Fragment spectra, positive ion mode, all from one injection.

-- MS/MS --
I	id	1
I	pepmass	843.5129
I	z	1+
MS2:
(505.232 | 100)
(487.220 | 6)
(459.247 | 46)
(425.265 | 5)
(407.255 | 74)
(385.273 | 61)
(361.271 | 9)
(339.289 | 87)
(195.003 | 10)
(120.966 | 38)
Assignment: Ion formula probably C46H77NaO10P+. Observed at 42.1 min.
Peaks: m/z 505.232 C25H39NaO7P+; m/z 487.220 C25H37NaO6P+; m/z 459.247 C21H41NaO7P+; m/z 385.273 C25H37O3+; m/z 361.271 C21H38NaO3+; m/z 339.289 C21H39O3+; m/z 195.003 C3H9NaO6P+

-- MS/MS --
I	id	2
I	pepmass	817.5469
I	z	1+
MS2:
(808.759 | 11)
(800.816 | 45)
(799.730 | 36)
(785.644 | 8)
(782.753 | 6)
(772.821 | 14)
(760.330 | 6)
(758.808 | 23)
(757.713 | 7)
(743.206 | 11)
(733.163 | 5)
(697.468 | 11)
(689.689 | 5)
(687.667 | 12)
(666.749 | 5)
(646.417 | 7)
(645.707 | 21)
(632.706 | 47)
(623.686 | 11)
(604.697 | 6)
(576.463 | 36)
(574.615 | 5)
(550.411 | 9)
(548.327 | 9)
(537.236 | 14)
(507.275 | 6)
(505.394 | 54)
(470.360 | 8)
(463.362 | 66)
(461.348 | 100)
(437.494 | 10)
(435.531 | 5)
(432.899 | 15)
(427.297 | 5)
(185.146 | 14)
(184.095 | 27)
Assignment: C48H73N4O7+; most likely C48H69N3O7 as [M+NH4]+. No structure assigned. This ion alone may not settle the call. Estimated probability 0.80. Observed at 42.4 min.
Peaks: m/z 697.468 C43H61N4O4+; m/z 576.463 C35H62NO5+; m/z 550.411 C32H56NO6+; m/z 507.275 C31H39O6+; m/z 505.394 C25H53N4O6+; m/z 184.095 C7H12N4O2+•

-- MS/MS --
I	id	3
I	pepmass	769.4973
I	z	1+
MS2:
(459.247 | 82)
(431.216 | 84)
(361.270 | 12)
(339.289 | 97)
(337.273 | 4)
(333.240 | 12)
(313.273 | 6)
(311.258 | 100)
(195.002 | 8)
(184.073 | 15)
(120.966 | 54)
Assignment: Ion formula probably C40H75NaO10P+. Class: Glycerophospholipids. Estimated probability 0.69. Observed at 41.6 min.
Peaks: m/z 459.247 C21H41NaO7P+; m/z 431.216 C19H37NaO7P+; m/z 361.270 C21H38NaO3+; m/z 339.289 C21H39O3+; m/z 337.273 C21H37O3+; m/z 333.240 C19H34NaO3+; m/z 313.273 C19H37O3+; m/z 311.258 C19H35O3+; m/z 195.002 C3H9NaO6P+; m/z 184.073 C9H12O4+•

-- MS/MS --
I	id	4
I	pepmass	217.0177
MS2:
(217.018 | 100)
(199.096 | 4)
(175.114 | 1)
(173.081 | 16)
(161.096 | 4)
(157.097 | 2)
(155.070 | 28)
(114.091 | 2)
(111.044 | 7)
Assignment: By mass alone: 111.044 C6H7O2+. No confident formula. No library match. Observed at 42.5 min.

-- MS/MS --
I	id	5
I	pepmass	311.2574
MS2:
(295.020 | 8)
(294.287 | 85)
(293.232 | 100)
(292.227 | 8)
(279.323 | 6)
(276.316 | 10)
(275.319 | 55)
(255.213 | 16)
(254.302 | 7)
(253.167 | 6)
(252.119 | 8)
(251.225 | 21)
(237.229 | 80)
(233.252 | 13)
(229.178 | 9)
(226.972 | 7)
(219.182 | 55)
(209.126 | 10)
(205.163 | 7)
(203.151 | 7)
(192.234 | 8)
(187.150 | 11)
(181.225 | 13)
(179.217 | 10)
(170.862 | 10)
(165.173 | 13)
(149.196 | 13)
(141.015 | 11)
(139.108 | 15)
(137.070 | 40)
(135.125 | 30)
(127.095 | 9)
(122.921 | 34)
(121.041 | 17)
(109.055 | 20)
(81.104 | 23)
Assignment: The ion is C19H35O3+. A better scan would help confirm this. Much of the strong signal is not assigned to this ion. Observed at 41.7 min.

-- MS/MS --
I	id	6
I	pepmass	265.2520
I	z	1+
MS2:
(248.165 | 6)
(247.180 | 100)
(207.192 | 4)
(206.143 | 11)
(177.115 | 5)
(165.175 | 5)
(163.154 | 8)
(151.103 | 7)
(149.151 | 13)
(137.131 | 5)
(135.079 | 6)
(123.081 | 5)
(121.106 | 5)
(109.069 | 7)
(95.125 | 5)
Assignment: The ion is C18H33O+. A better scan would help confirm this. Much of the strong signal is not assigned to this ion. Observed at 41.7 min.

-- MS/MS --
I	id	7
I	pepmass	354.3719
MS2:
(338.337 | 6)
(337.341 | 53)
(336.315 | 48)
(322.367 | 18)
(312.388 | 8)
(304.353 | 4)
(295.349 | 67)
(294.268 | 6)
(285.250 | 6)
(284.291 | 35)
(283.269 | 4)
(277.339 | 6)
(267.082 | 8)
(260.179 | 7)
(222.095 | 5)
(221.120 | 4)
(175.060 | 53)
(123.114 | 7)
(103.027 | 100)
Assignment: Ion formula probably C23H48NO+. A better scan would help confirm this. Much of the strong signal is not assigned to this ion. Observed at 41.8 min.

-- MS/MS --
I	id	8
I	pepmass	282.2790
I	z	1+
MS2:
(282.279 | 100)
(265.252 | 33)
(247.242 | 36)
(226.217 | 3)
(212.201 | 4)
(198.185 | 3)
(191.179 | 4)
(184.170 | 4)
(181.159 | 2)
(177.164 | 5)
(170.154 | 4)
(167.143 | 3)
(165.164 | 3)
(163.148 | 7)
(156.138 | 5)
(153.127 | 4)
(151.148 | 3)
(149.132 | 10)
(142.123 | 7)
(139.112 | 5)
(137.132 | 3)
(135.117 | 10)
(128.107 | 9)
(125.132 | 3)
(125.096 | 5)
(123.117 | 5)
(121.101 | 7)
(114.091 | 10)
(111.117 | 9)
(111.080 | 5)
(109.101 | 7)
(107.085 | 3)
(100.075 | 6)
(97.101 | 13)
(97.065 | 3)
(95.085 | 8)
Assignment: A weak lead: FA 18:1 amide, C18H35NO, [M+H]+. Estimated probability 0.61. Observed at 42.3 min.
Peaks: m/z 282.279 C18H36NO+ (precursor); m/z 265.252 C18H33O+ (loss of NH3); m/z 247.242 C18H31+ (loss of H2O + NH3); m/z 226.217 C14H28NO+ (loss of C4H8); m/z 212.201 C13H26NO+ (loss of C5H10); m/z 198.185 C12H24NO+ (loss of C6H12); m/z 184.170 C11H22NO+ (loss of C7H14); m/z 181.159 C12H21O+; m/z 170.154 C10H20NO+; m/z 167.143 C11H19O+; m/z 165.164 C12H21+; m/z 156.138 C9H18NO+; m/z 153.127 C10H17O+; m/z 151.148 C11H19+; m/z 149.132 C11H17+; m/z 142.123 C8H16NO+; m/z 139.112 C9H15O+; m/z 137.132 C10H17+; m/z 135.117 C10H15+; m/z 128.107 C7H14NO+; m/z 125.132 C9H17+; m/z 125.096 C8H13O+; m/z 123.117 C9H15+; m/z 121.101 C9H13+; m/z 114.091 C6H12NO+; m/z 111.117 C8H15+; m/z 111.080 C7H11O+; m/z 109.101 C8H13+; m/z 107.085 C8H11+; m/z 100.075 C5H10NO+; m/z 97.101 C7H13+; m/z 97.065 C6H9O+; m/z 95.085 C7H11+

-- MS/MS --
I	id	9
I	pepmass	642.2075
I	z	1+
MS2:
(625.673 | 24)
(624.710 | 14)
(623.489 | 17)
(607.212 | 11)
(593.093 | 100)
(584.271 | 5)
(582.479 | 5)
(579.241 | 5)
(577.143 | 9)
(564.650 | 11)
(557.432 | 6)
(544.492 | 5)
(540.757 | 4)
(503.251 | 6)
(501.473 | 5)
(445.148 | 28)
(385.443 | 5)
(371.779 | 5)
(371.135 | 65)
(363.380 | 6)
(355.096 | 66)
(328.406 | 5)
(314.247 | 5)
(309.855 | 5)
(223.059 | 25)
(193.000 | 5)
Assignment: Likely siloxane background ion. A better scan would help confirm this. Estimated probability 0.90. Observed at 42.3 min.

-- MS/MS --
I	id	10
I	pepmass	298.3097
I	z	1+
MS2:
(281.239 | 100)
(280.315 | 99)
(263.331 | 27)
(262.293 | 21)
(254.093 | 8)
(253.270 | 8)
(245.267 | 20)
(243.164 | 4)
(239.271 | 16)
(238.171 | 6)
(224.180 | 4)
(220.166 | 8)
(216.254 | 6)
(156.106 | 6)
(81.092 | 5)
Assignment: Ion formula probably C19H40NO+. Much of the strong signal is not assigned to this ion. Observed at 42.1 min.

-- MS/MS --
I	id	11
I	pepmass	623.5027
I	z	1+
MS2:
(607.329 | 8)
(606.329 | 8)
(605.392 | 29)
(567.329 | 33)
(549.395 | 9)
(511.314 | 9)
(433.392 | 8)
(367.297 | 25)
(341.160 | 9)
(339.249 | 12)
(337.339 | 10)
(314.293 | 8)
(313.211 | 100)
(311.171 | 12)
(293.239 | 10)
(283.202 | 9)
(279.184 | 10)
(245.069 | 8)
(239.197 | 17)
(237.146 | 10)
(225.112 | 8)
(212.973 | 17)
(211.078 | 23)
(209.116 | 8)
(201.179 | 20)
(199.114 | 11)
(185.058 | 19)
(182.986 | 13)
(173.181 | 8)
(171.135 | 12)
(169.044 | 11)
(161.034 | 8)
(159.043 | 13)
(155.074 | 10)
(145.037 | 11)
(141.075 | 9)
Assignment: The ion is C41H67O4+. A better scan would help confirm this. Much of the strong signal is not assigned to this ion. Observed at 42.5 min.

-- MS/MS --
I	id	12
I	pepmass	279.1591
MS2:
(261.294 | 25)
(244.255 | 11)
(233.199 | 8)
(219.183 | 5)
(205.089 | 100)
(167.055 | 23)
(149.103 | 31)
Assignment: Ion formula probably C16H23O4+. A better scan would help confirm this. Much of the strong signal is not assigned to this ion. Observed at 42.4 min.

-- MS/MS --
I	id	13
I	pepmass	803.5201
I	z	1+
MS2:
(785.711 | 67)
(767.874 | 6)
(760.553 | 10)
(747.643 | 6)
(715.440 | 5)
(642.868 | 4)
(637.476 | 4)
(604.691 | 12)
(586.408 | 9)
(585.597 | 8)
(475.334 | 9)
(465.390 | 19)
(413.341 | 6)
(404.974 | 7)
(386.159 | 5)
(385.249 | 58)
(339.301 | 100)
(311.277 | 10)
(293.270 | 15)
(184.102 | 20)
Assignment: Ion formula probably C46H76O9P+. A better scan would help confirm this. Much of the strong signal is not assigned to this ion. Observed at 42.2 min.

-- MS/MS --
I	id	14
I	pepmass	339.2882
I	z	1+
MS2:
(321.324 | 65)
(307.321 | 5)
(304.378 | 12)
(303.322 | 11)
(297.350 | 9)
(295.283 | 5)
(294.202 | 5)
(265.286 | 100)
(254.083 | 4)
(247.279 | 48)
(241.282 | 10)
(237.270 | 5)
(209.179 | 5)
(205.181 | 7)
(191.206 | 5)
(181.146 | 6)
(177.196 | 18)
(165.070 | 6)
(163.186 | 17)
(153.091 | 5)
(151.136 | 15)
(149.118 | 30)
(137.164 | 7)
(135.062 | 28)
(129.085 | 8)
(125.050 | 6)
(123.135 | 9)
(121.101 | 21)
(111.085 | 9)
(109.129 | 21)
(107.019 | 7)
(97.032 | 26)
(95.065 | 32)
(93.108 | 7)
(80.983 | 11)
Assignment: The ion is C21H39O3+. A better scan would help confirm this. Much of the strong signal is not assigned to this ion. Observed at 42.2 min.

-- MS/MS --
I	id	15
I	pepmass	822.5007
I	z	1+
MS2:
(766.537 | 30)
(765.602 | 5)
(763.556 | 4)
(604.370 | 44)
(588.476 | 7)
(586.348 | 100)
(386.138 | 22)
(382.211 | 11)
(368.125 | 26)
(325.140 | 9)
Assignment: C48H69N3NaO7+; most likely C48H69N3O7 as [M+Na]+. No structure assigned. A better scan would help confirm this. Estimated probability 0.83. Observed at 42.3 min.
Ranked candidates for C48H69N3O7 [M+Na]+: CC(C)(C)c1cc(Cn2c(=O)n(Cc3cc(C(C)(C)C)c(O)c(C(C)(C)C)c3)c(=O)n(Cc3cc(C(C)(C)C)c(O)c(C(C)(C)CO)c3)c2=O)cc(C(C)(C)C)c1O (in silico), p=0.05; CC(C)(C)c1cc(Cn2c(=O)n(Cc3cc(C(C)(C)C)c(O)c(C(C)(C)C)c3)c(=O)n(C(O)c3cc(C(C)(C)C)c(O)c(C(C)(C)C)c3)c2=O)cc(C(C)(C)C)c1O (in silico), p=0.03; CC(C)(C)c1cc(Cn2c(=O)n(Cc3cc(C(C)(C)C)c(O)c(C(C)(C)C)c3)c(=O)n(Cc3cc(C(C)(C)C)c(O)c(C(C)(C)C)c3O)c2=O)cc(C(C)(C)C)c1O (in silico), p=0.03; not listed, p=0.89
Peaks: m/z 604.370 C34H51N3NaO5+; m/z 386.138 C24H20NO4+; m/z 382.211 C22H28N3O3+

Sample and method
Organism: Homo sapiens
Acquired on: LTQ Orbitrap Velos
Method: lipidomics, positive mode
Time: 7 hours
Treatment: mock infection
Material: Calu-3 2B4 cells
Project: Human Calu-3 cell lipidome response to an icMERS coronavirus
